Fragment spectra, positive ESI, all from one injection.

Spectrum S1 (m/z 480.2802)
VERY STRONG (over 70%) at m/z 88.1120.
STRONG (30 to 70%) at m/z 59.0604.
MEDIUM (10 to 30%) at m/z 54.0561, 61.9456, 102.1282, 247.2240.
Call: Small ions: 88.1120 C5H14N+, 59.0604 C2H7N2+. The spectrum may be mixed. It comes off at 1047 s. Collision energy 30.

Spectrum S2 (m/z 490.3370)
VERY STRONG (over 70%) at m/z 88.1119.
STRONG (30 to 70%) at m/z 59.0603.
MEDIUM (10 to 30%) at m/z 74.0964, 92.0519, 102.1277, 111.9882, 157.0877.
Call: Small ions: 102.1277 C6H16N+, 88.1119 C5H14N+, 74.0964 C4H12N+, 59.0603 C2H7N2+. The spectrum may be mixed. It comes off at 1047 s. Collision energy 30.

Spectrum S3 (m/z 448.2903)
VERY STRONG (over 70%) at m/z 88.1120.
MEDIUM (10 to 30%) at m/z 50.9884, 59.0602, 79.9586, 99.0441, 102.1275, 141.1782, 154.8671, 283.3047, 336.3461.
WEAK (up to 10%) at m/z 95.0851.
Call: Tentative formulas, best first: C22H42NO8+ 0.57. If C22H42NO8+: fragment formulas: 99.0441 C5H7O2+, 95.0851 C7H11+. It comes off at 1048 s. Collision energy 30.

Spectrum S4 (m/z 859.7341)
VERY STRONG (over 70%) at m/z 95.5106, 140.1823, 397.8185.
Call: Best ion formula, uncertain: C49H99N2O9+. This scan alone may not settle the call. Some main peaks are unassigned, so the spectrum may be mixed. It comes off at 1048 s. Collision energy 30.

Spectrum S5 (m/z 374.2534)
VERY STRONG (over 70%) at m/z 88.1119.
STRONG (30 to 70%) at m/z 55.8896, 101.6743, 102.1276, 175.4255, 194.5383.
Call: Best ion formula, uncertain: C19H36NO6+. This scan alone may not settle the call. Some main peaks are unassigned, so the spectrum may be mixed. The spectrum may be mixed. It comes off at 1048 s. Collision energy 30.

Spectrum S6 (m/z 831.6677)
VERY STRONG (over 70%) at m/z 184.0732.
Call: [M+H]+ of PC 39:1, C47H92NO8P. What was isolated is the M+1 isotope of that ion. The spectrum may be mixed. It comes off at 1048 s. Collision energy 30.

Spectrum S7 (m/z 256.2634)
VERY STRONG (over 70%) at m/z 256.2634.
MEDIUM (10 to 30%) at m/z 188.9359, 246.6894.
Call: Best ion formula, uncertain: C16H34NO+. May be an in-source fragment. It comes off at 1049 s. Collision energy 30.

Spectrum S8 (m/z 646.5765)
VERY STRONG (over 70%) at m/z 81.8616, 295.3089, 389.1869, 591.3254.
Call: Best ion formula, uncertain: C41H76NO4+. This scan alone may not settle the call. Some main peaks are unassigned, so the spectrum may be mixed. It comes off at 1049 s. Collision energy 30.

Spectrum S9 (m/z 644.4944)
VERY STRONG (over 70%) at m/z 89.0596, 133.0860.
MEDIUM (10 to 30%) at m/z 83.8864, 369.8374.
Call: Tentatively CCCCCCCCCCCCOCCOCCOCCOCCOCCOCCOCCOCCOCCOCCO or a related isomer (C32H66O11, [M+NH4]+). Likely class: Organooxygen compounds. The spectrum may be mixed. It comes off at 1049 s. Collision energy 30.
Annotated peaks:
  89.0596 = C4H9O2+
  133.0860 = C6H13O3+
Candidates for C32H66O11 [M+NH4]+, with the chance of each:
  CCCCCCCCCCCCOCCOCCOCCOCCOCCOCCOCCOCCOCCOCCO, p=52%
  CCCCCCOCCOCCOCCOCCOCCOCCOCCOCCOCCOCCOCCCCCC, p=5%
  CCCCCCCOCCOCCOCCOCCOCCOCCOCCOCCOCCOCCOCCCCC, p=4%
  not listed, p=39%

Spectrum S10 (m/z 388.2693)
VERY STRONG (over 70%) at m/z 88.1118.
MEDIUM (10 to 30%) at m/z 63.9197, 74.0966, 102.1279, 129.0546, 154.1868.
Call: Best ion formula, uncertain: C20H38NO6+. This ion alone may not settle the call. It comes off at 1050 s. Collision energy 30.
Annotated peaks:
  74.0966 = C4H12N+
  88.1118 = C5H14N+
  102.1279 = C6H16N+
  129.0546 = C6H9O3+

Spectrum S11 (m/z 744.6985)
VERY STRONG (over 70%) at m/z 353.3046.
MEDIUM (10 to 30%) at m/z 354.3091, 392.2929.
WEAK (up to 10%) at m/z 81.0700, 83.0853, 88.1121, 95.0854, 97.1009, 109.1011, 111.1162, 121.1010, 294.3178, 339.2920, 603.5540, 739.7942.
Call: Small ions: 121.1010 C9H13+, 109.1011 C8H13+, 97.1009 C7H13+, 95.0854 C7H11+, 88.1121 C5H14N+, 81.0700 C6H9+. Tentative formulas, best first: C45H95NO4P+ 0.28. The spectrum may be mixed. It comes off at 1050 s. Collision energy 30.

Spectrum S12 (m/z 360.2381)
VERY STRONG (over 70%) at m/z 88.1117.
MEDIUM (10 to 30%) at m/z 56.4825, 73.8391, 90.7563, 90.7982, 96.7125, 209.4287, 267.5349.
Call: Best ion formula, uncertain: C18H34NO6+. This ion alone may not settle the call. Some main peaks are unassigned, so the spectrum may be mixed. The spectrum may be mixed. It comes off at 1050 s. Collision energy 30.

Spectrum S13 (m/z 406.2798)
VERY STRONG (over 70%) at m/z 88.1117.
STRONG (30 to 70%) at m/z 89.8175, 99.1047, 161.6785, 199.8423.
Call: Best ion formula, uncertain: C20H40NO7+. This scan alone may not settle the call. The spectrum may be mixed. It comes off at 1050 s. Collision energy 30.
Annotated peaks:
  88.1117 = C5H14N+

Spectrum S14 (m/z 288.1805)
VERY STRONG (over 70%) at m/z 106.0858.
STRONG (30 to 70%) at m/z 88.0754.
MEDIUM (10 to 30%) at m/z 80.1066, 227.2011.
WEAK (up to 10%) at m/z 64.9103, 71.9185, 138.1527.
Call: Tentative formulas, best first: C14H26NO5+ 0.74. If C14H26NO5+: peaks explained: 106.0858 C4H12NO2+, 88.0754 C4H10NO+. The spectrum may be mixed. It comes off at 1050 s. Collision energy 30.

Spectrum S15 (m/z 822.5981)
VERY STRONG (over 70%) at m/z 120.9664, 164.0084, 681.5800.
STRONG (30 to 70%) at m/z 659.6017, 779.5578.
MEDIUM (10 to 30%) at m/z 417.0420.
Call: Probably PE 40:2, C45H86NO8P, as [M+Na]+. It comes off at 1050 s. Collision energy 30.

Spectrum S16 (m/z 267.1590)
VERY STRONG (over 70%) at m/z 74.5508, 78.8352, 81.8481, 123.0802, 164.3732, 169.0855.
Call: Composition C15H23O4+; not identified further. Some main peaks are unassigned, so the spectrum may be mixed. It comes off at 1050 s. Collision energy 30.

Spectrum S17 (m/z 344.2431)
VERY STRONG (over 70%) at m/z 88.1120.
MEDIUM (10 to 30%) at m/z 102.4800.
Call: Best ion formula, uncertain: C18H34NO5+. This scan alone may not settle the call. The spectrum may be mixed. It comes off at 1050 s. Collision energy 30.
Annotated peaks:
  88.1120 = C5H14N+

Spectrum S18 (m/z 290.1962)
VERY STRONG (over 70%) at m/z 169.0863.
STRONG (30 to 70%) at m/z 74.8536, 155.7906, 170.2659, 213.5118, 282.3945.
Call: Best ion formula, uncertain: C14H28NO5+. This scan alone may not settle the call. Some main peaks are unassigned, so the spectrum may be mixed. The spectrum may be mixed. It comes off at 1050 s. Collision energy 30.

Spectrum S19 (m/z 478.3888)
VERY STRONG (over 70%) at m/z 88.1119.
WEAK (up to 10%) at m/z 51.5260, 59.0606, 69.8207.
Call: Composition C29H52NO4+; not identified further. It comes off at 1051 s. Collision energy 30.
Annotated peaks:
  88.1119 = C5H14N+

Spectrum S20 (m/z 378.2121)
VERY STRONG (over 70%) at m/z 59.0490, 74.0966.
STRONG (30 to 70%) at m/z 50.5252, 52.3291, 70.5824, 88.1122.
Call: Best ion formula, uncertain: C17H32NO8+. This scan alone may not settle the call. It comes off at 1051 s. Collision energy 30.
Annotated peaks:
  59.0490 = C3H7O+
  74.0966 = C4H12N+
  88.1122 = C5H14N+

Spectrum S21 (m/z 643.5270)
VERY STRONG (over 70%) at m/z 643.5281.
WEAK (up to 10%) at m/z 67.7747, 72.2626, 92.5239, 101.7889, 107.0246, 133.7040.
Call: Composition C39H72NaO5+; not identified further. This ion alone may not settle the call. It comes off at 1051 s. Collision energy 30.

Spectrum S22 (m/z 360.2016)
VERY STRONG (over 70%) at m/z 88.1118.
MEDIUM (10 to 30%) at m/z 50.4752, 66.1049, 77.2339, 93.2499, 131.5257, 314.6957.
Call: Best ion formula, uncertain: C17H30NO7+. This ion alone may not settle the call. Some main peaks are unassigned, so the spectrum may be mixed. The spectrum may be mixed. It comes off at 1051 s. Collision energy 30.

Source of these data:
Source: Caenorhabditis elegans
MS platform: Thermo Orbitrap ID-X Tribrid
Material: whole worms (day 1 adults)
Genotype: osm-8(dr170) mutant
Time: day 1 adult
Method: positive mode lipidomics, C18
Medium: NGM plates with OP50, 51 mM NaCl
Sample: sample source: C.Elegans tissue
Project: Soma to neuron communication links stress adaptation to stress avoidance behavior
